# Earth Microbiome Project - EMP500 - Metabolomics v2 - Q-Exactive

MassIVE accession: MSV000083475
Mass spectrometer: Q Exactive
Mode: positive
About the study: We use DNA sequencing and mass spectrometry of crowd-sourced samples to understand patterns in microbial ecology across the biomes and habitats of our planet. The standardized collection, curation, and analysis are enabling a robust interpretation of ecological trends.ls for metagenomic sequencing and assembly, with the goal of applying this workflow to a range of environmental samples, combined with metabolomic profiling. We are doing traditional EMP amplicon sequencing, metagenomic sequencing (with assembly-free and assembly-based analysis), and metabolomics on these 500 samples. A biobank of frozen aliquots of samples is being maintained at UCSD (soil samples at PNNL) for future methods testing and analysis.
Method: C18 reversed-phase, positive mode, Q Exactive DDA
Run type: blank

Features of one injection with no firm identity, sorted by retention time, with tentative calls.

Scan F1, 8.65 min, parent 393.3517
strong (>30%): 157.1009 [C12H13+] 393.3513 [C29H45+ (precursor)]
medium (5-30%): 57.0702 [C4H9+] 69.0703 [C5H9+] 81.0701 [C6H9+] 95.0851 [C7H11+] 109.1012 [C8H13+] 145.1009 [C11H13+] 159.1166 [C12H15+] 185.1331 [C14H17+]
Best ion formula, uncertain: C29H45+. Estimated probability 0.77.

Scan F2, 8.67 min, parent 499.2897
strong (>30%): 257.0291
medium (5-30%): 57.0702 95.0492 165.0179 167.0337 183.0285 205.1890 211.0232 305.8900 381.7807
Ranked ion formulas (unconfirmed): C26H43O9+ (57% of fragment height). Top candidate: [M+H]+ of C26H42O9. Under C26H43O9+: fragment formulas: 257.0291 C10H9O8+, 211.0232 C9H7O6+, 183.0285 C8H7O5+, 167.0337 C8H7O4+, 165.0179 C8H5O4+, 95.0492 C6H7O+, 57.0702 C4H9+.

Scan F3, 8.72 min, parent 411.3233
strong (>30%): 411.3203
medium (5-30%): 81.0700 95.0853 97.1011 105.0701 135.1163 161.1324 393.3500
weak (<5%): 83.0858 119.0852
Fragments with one fitting formula: 161.1324 C12H17+, 135.1163 C10H15+, 119.0852 C9H11+, 105.0701 C8H9+, 97.1011 C7H13+, 95.0853 C7H11+, 83.0858 C6H11+, 81.0700 C6H9+.
